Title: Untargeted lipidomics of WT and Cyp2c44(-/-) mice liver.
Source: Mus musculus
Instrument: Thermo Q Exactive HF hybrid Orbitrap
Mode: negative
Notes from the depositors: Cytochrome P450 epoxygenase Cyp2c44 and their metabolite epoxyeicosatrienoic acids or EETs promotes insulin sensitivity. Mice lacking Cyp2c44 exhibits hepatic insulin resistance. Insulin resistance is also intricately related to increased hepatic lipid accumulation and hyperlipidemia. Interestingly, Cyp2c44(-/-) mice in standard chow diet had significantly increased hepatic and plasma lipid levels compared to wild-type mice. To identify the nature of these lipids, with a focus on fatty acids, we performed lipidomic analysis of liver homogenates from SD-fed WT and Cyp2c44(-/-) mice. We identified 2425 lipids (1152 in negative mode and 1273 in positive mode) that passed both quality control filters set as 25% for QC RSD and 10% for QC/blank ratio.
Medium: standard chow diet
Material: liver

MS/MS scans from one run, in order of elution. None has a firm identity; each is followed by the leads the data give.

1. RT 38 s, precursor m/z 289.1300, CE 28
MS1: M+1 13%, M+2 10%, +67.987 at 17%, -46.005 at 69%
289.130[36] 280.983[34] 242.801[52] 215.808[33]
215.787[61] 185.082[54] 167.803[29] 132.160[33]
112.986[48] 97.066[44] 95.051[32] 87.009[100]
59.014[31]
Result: Tentative composition C13H21O7-. A better scan would help confirm this.

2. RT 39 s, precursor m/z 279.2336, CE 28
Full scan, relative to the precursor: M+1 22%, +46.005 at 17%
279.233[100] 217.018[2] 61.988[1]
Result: Tentative composition C18H31O2-. A better scan would help confirm this.

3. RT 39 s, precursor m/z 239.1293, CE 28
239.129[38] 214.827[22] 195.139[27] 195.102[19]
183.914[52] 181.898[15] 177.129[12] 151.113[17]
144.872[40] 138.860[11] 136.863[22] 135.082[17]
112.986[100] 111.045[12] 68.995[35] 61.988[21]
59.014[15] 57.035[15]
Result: Tentative composition C13H19O4-. Some main peaks are unassigned, so the spectrum may be mixed. The spectrum may be mixed.

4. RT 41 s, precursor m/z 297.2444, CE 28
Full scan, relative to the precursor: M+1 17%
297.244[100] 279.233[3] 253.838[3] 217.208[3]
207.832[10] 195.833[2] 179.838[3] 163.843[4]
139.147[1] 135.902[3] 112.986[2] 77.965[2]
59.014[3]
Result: Tentative composition C18H33O3-.

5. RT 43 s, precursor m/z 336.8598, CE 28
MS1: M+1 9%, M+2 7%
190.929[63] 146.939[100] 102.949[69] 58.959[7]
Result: Likely inorganic or metal-containing ion.

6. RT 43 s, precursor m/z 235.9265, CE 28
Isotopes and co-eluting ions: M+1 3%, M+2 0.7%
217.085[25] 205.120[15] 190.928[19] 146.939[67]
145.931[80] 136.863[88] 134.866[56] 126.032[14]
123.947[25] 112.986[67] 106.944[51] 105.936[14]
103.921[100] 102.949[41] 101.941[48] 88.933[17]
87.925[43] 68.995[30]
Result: Likely inorganic or metal-containing ion.

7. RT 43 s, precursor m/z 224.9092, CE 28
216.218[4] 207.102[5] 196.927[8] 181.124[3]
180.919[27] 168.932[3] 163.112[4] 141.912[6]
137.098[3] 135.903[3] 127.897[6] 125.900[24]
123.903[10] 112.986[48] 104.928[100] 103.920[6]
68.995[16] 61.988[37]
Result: Likely inorganic or metal-containing ion. The spectrum may be mixed.

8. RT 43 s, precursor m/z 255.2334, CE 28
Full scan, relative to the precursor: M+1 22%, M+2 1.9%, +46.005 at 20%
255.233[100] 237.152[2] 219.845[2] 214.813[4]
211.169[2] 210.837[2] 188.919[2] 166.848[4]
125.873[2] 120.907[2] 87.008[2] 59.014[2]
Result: Tentative composition C16H31O2-.

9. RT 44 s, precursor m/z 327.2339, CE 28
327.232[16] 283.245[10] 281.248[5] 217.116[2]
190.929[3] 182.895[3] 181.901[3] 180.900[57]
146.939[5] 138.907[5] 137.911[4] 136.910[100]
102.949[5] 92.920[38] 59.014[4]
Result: Tentative composition C22H31O2-. Some main peaks are unassigned, so the spectrum may be mixed. The spectrum may be mixed.

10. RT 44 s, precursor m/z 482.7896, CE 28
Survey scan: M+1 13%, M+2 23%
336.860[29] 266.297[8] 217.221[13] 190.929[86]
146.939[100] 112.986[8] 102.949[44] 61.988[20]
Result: Likely inorganic or metal-containing ion.

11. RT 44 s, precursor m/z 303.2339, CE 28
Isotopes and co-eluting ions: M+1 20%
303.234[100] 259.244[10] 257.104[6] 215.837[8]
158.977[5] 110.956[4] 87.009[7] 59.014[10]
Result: Tentative composition C20H31O2-. A better scan would help confirm this.

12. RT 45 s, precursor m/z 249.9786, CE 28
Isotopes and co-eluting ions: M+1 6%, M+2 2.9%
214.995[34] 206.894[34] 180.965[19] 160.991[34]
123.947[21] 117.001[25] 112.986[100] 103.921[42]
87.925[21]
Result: Likely inorganic or metal-containing ion.

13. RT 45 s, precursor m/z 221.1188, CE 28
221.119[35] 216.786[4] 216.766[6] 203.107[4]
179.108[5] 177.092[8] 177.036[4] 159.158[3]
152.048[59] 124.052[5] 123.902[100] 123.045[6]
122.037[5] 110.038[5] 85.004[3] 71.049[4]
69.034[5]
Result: The ion is C13H17O3-. Some main peaks are unassigned, so the spectrum may be mixed. The spectrum may be mixed.

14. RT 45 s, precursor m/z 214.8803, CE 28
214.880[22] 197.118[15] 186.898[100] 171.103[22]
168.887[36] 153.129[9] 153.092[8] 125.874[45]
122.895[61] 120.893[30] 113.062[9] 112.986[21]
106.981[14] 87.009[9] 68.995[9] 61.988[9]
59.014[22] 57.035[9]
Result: Likely inorganic or metal-containing ion. A better scan would help confirm this. The spectrum may be mixed.

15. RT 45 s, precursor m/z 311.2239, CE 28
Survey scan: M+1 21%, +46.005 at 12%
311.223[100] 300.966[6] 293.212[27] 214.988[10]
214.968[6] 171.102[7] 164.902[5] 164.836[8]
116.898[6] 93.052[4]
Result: Tentatively the lipid FA 18:2;O2 (C18H32O4, [M-H]-).

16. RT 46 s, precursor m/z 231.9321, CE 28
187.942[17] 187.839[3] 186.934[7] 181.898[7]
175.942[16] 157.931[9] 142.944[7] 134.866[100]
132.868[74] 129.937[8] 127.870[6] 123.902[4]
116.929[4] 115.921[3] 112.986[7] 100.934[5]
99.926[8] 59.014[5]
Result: Likely inorganic or metal-containing ion.

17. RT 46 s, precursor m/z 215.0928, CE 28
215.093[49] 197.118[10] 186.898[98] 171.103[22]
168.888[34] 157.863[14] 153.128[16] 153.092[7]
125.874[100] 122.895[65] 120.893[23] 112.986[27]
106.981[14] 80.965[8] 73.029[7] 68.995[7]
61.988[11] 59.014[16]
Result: Tentative composition C10H15O5-. The call may need more than this one scan. The spectrum may be mixed.

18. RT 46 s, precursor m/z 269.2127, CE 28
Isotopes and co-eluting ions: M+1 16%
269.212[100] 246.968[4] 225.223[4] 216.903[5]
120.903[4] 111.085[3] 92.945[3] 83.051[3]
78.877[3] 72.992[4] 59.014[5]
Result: Tentative composition C16H29O3-.

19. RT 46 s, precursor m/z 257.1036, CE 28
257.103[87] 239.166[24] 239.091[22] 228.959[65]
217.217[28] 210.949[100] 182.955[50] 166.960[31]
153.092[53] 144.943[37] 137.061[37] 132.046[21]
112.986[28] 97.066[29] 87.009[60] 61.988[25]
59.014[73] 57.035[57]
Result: Tentative composition C12H17O6-. The call may need more than this one scan. The spectrum may be mixed.

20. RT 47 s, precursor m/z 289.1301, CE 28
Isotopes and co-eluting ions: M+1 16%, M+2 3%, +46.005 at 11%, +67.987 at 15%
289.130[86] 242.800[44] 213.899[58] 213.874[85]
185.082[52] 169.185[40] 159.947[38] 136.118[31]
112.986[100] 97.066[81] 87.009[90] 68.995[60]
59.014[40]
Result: Tentative composition C13H21O7-. A better scan would help confirm this. Some main peaks are unassigned, so the spectrum may be mixed.

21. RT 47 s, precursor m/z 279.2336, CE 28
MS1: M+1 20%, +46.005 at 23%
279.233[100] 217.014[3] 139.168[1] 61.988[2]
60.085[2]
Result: Tentative composition C18H31O2-.

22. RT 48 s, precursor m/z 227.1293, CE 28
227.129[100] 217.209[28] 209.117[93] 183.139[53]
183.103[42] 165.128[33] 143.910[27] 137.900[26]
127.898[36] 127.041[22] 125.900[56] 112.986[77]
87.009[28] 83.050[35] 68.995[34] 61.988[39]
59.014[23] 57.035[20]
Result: The ion is C12H19O4-. The spectrum may be mixed.

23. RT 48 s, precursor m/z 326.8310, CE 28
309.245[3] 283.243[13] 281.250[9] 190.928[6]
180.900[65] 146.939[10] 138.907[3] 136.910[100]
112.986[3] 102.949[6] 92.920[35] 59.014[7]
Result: Likely inorganic or metal-containing ion. The spectrum may be mixed.

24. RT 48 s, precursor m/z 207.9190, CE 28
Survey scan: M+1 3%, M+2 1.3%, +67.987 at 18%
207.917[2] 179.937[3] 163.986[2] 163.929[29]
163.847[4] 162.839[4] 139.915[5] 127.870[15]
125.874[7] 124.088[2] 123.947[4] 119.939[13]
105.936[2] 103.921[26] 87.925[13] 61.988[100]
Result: Likely inorganic or metal-containing ion.

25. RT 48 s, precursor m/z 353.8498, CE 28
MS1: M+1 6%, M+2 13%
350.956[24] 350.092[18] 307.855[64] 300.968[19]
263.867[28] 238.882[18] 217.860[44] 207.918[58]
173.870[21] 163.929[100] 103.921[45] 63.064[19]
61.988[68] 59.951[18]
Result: Likely inorganic or metal-containing ion.
